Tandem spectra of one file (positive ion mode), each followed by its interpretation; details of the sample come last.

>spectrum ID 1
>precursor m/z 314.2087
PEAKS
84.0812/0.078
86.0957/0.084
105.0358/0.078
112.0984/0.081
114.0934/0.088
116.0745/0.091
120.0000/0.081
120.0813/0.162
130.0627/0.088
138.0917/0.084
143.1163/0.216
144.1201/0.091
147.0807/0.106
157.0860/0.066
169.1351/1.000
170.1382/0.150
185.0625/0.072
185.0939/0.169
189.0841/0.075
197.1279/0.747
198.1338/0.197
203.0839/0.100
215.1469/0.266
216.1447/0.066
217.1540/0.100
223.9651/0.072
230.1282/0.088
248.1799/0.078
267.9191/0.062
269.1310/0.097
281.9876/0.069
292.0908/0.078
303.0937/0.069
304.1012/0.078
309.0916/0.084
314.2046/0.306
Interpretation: Best ion formula, uncertain: C15H28N3O4+. A better scan would help confirm this. RT = 1.2 min

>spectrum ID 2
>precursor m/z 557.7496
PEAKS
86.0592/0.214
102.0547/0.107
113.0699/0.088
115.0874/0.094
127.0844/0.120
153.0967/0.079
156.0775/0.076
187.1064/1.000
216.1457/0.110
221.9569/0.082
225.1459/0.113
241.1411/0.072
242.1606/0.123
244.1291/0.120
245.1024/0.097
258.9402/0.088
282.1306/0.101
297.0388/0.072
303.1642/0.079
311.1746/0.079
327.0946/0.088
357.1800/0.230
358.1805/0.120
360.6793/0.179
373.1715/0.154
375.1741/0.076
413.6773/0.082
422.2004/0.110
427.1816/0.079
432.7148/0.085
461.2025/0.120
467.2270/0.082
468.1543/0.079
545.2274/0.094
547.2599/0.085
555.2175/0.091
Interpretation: Low-mass fragments fit 115.0874 C5H11N2O+, 102.0547 C4H8NO2+, 86.0592 C4H8NO+. RT = 1.2 min

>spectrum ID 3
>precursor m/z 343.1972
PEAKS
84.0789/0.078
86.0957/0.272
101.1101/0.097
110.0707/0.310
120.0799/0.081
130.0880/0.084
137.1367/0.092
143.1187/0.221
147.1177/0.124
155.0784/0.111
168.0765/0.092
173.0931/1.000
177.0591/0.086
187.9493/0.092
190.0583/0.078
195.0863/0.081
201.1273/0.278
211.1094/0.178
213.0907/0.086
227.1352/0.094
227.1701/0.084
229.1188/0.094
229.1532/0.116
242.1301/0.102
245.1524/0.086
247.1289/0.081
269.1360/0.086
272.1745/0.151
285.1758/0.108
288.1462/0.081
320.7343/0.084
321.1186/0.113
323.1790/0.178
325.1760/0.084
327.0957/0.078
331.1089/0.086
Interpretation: C15H27N4O5+; most likely C15H26N4O5 as [M+H]+. No structure assigned. A better scan would help confirm this. Confidence 0.79. RT = 1.2 min.
Peaks: m/z 247.1289 C10H19N2O5+ (loss of C5H8N2); m/z 229.1532 C11H21N2O3+; m/z 229.1188 C10H17N2O4+; m/z 227.1352 C6H19N4O5+; m/z 211.1094 C13H13N3+•; m/z 195.0863 C8H11N4O2+; m/z 173.0931 C10H11N3+•; m/z 168.0765 C7H10N3O2+; m/z 143.1187 C7H15N2O+; m/z 120.0799 C8H10N+; m/z 110.0707 C5H8N3+; m/z 86.0957 C5H12N+

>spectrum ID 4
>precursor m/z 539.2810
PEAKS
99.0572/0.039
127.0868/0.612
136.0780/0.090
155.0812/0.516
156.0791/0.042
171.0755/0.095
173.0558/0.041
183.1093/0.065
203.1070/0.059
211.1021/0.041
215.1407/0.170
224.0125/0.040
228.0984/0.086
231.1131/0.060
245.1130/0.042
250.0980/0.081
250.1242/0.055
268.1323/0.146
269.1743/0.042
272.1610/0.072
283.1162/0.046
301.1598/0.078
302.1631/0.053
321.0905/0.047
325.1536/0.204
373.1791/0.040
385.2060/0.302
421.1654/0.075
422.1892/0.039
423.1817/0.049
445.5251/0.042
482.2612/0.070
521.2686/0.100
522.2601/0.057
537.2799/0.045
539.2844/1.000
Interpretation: C24H39N6O8+; most likely C24H38N6O8 as [M+H]+. No structure assigned. Confidence 0.90. RT = 1.3 min.
Ranked candidates for C24H38N6O8 [M+H]+: CC(C)C(NC(=O)C1CCCN1C(=O)CNC(=O)C1CC(O)CN1C(=O)C1CCCN1C(=O)CN)C(=O)O (in silico), p=0.20; not listed, p=0.80
Peaks: m/z 521.2686 C24H37N6O7+ (loss of H2O); m/z 482.2612 C22H36N5O7+ (loss of C2H3NO); m/z 422.1892 C20H28N3O7+; m/z 373.1791 C14H25N6O6+; m/z 325.1536 C16H23NO6+•; m/z 268.1323 C17H18NO2+; m/z 231.1131 C13H15N2O2+; m/z 215.1407 C13H17N3+•; m/z 211.1021 C5H15N4O5+; m/z 203.1070 C13H15O2+; m/z 183.1093 C4H15N4O4+; m/z 171.0755 C7H11N2O3+; m/z 156.0791 C11H10N+; m/z 155.0812 C7H11N2O2+; m/z 127.0868 C6H11N2O+

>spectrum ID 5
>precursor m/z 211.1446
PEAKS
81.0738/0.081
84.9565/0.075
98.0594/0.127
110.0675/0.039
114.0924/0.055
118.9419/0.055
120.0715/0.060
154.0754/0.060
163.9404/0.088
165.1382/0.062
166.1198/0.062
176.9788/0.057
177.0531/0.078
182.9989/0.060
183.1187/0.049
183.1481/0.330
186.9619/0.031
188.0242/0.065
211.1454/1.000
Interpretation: Precursor loses CH2O2 to 165.1382. Low-mass fragments fit 165.1382 C10H17N2+. RT = 1.3 min

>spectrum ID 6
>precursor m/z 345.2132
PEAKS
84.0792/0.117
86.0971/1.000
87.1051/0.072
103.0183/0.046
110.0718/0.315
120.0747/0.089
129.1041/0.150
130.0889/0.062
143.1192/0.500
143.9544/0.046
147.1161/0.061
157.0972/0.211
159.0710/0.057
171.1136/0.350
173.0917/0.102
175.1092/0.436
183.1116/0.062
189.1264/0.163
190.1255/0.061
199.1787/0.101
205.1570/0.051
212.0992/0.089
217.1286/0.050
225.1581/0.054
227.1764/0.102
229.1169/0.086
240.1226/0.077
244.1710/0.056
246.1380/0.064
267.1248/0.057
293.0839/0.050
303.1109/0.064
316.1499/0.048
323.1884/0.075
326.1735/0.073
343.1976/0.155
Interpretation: Best ion formula, uncertain: C15H29N4O5+. A better scan would help confirm this. Confidence 0.79. RT = 1.3 min.
Peaks: m/z 240.1226 C12H18NO4+; m/z 229.1169 C10H17N2O4+; m/z 227.1764 C12H23N2O2+; m/z 225.1581 C12H21N2O2+; m/z 217.1286 C8H17N4O3+; m/z 199.1787 C11H23N2O+; m/z 189.1264 C13H17O+; m/z 183.1116 C9H15N2O2+; m/z 175.1092 C10H13N3+•; m/z 173.0917 C7H13N2O3+; m/z 171.1136 C8H15N2O2+; m/z 157.0972 C7H13N2O2+; m/z 147.1161 C11H15+; m/z 110.0718 C5H8N3+; m/z 86.0971 C5H12N+

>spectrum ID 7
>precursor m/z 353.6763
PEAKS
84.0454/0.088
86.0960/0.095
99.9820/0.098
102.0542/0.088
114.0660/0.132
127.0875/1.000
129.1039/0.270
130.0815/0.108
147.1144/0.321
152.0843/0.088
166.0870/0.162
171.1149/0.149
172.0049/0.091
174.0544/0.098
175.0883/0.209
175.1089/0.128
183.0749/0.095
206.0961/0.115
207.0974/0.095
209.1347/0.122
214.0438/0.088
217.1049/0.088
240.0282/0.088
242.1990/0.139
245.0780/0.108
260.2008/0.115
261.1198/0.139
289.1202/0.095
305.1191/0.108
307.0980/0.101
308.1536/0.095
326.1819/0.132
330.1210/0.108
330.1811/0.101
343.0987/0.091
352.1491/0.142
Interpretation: Low-mass fragments fit 102.0542 C4H8NO2+, 86.0960 C5H12N+, 84.0454 C4H6NO+. RT = 1.3 min

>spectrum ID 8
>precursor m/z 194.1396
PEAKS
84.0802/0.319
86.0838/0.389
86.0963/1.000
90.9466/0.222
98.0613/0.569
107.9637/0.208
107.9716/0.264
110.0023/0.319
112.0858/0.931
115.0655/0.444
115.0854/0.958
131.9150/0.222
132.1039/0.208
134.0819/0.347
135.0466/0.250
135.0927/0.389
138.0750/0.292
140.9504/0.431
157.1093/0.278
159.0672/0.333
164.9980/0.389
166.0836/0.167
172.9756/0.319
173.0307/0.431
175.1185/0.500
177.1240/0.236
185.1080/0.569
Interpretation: Best ion formula, uncertain: C8H20NO4+. A better scan would help confirm this. Some main peaks are unassigned, so the spectrum may be mixed. RT = 1.3 min

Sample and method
Species named by the depositors: Homo sapiens
MS platform: maXis
Preparation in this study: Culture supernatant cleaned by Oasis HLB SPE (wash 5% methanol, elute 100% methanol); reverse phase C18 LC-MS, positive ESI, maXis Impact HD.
Extract: SPE, 100% methanol elution
Medium: brain heart infusion broth
Strain: Pseudomonas sp. HPB0071
Material: culture supernatant
Setting: aerobic
Method: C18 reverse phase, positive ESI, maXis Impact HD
Title: HMP cultures full set
